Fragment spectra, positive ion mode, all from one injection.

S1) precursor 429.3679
83.086 43 C6H11+
84.081 999 C5H10N+
95.086 51 C7H11+
107.085 54 C8H11+
109.881 44
118.861 40
130.086 116 C6H12NO2+
133.101 39
133.142 37
147.113 79 C6H15N2O2+
208.795 38
348.327 95 C23H42NO+
411.309 42
411.360 409
Call: [M+H]+ of C24H48N2O4; a weak lead is 6-amino-2-(12-hydroxyoctadecanoylamino)hexanoic acid, CCCCCCC(O)CCCCCCCCCCC(=O)NC(CCCCN)C(=O)O or something close to it. Likely class: Carboxylic acids and derivatives. Confidence 0.52. Elutes at 4.6 min.
Structure candidates for C24H48N2O4 [M+H]+, most likely first: 6-amino-2-(12-hydroxyoctadecanoylamino)hexanoic acid, CCCCCCC(O)CCCCCCCCCCC(=O)NC(CCCCN)C(=O)O 25%; CCCCCCC(O)CCCCCCCCCCC(=O)NCCCCC(N)C(=O)O (in silico) 3%; other 72%

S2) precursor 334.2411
67.055 157 C5H7+
69.070 131 C5H9+
71.086 76 C5H11+
81.034 75 C5H5O+
81.070 196 C6H9+
92.016 134 C2H6NOS+
95.086 177 C7H11+
109.101 93 C8H13+
123.117 87 C9H15+
292.915 84
298.221 96 C17H32NOS+
306.849 82
316.231 999 C17H34NO2S+
334.243 176 C17H36NO3S+ (precursor)
Call: Tentative composition C17H36NO3S+. Confidence 0.77. Elutes at 4.6 min.

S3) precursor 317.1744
60.045 277
67.055 215 C5H7+
81.070 238 C6H9+
95.049 138 C6H7O+
95.086 264 C7H11+
107.085 123 C8H11+
109.101 149 C8H13+
119.086 135 C9H11+
121.101 111 C9H13+
133.065 154 C9H9O+
133.101 116 C10H13+
179.070 880 C10H11O3+
219.103 201 C13H15O3+
317.176 999 C19H25O4+ (precursor)
Call: Tentative composition C19H25O4+. Confidence 0.84. Elutes at 4.6 min.

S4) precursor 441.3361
95.086 361 C7H11+
109.101 278 C8H13+
121.101 335 C9H13+
161.133 265 C12H17+
175.148 360 C13H19+
177.164 761 C13H21+
189.164 526 C14H21+
201.164 304 C15H21+
203.180 491 C15H23+
219.175 339 C15H23O+
319.195 999
377.236 294
423.242 258
441.334 471 C29H45O3+ (precursor)
Call: Composition C29H45O3+; not identified further. Confidence 1.00. Elutes at 4.8 min.

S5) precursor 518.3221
60.081 43 C3H10N+
86.096 171 C5H12N+
104.107 844 C5H14NO+
125.000 71 C2H6O4P+
184.074 999 C5H15NO4P+
488.382 22
500.311 53
518.319 105 C26H49NO7P+ (precursor)
Call: Ion C26H49NO7P+, likely [M+H]+ of C26H48NO7P; structure open. Likely class: Glycerophospholipids. Confidence 0.90. Elutes at 4.8 min.

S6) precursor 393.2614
68.929 51
130.868 46
153.052 122 C6H10NaO3+
206.242 75
265.141 155 C13H22NaO4+
305.172 213 C16H26NaO4+
318.248 65
333.240 140 C19H34NaO3+
393.261 999 C21H38NaO5+ (precursor)
Call: Tentative composition C21H38NaO5+. Confidence 0.72. Elutes at 5.0 min.

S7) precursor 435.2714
55.055 43 C4H7+
67.054 67 C5H7+
69.070 45 C5H9+
141.066 88
149.013 53
232.159 59
375.250 216 C21H36NaO4+
435.272 999 C23H40NaO6+ (precursor)
Call: Tentative composition C23H40NaO6+. Confidence 0.77. Elutes at 5.1 min.

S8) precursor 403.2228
81.034 74 C5H5O+
83.086 93 C6H11+
126.091 128 C7H12NO+
187.099 48
200.107 242 C13H14NO+
218.116 41
242.117 51
251.058 29
260.128 999 C15H18NO3+
278.139 739 C15H20NO4+
283.263 88
284.268 34
385.212 120 C22H29N2O4+
403.220 365 C22H31N2O5+ (precursor)
Call: Tentative composition C22H31N2O5+. Confidence 0.74. Elutes at 5.5 min.

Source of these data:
Source: Homo sapiens
Mass spectrometer: Q Exactive
Clinical group: rheumatoid arthritis
Treatment: Rox diet
Material: feces
Time: day 0 of diet
Project: Pilot Data - Human Rheumatoid arthritis
Tags: blood serum, blood plasma, fecal, human, metabolomics
